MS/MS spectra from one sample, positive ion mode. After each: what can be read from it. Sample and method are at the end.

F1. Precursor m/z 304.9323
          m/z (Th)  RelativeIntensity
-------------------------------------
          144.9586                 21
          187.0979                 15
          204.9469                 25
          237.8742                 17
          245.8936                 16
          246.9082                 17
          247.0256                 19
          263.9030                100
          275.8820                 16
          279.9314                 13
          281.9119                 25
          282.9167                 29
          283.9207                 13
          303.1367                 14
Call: Likely inorganic or metal-containing ion. (p = 0.65). It comes off at 124 s.

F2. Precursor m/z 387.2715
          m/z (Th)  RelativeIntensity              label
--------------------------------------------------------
          178.1172                 14
          205.1303                100     C10H18N2NaO+
          206.1339                 16
Call: Tentative composition C20H36N4NaO2+. A better scan would help confirm this. (p = 0.71). It comes off at 74 s.

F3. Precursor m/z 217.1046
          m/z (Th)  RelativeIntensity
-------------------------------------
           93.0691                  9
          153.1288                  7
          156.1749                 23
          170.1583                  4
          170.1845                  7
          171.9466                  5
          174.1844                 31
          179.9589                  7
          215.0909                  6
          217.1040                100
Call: Low-mass fragments fit 93.0691 C7H9+. No confident formula. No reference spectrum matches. It comes off at 188 s.

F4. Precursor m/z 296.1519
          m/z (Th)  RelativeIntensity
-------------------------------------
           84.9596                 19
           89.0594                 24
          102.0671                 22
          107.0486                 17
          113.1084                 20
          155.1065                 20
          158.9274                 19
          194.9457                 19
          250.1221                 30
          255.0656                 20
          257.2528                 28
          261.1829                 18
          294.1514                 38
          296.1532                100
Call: Low-mass fragments fit 89.0594 C4H9O2+. No confident formula. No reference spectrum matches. It comes off at 73 s.

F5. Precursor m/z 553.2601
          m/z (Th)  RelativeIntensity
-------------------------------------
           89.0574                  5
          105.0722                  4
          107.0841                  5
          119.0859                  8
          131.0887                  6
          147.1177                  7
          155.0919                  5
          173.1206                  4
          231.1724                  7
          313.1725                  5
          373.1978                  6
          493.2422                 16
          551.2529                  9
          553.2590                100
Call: Ion formula C26H42NaO11+; adduct and structure open. A better scan would help confirm this. It comes off at 205 s.

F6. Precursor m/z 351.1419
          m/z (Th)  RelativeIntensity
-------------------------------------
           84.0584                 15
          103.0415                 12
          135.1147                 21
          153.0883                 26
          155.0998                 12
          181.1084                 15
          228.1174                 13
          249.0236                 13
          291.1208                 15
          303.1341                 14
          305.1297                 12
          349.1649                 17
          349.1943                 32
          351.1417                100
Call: Precursor loses C2H4O2 to 291.1208. No confident formula. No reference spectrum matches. It comes off at 161 s.

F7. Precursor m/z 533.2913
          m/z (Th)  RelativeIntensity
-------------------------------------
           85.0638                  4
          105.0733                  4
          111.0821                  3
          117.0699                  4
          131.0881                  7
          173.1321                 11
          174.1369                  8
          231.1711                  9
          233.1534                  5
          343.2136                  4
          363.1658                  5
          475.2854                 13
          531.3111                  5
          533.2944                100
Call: Low-mass fragments fit 173.1321 C13H17+, 117.0699 C9H9+. No confident formula. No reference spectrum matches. It comes off at 200 s.

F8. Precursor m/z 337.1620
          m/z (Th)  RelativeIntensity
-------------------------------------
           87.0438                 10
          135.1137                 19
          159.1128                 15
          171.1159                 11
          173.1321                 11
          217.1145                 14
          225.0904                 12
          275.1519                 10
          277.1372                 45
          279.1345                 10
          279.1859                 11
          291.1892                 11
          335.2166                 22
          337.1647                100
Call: Low-mass fragments fit 173.1321 C13H17+, 171.1159 C13H15+, 87.0438 C4H7O2+. No confident formula. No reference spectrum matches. It comes off at 206 s.

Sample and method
Organism or sample type: Homo sapiens
Instrument: maXis
Study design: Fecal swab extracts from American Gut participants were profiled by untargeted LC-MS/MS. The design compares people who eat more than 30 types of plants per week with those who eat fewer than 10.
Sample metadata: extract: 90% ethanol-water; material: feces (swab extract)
Title: AMG Veg 500 09222016
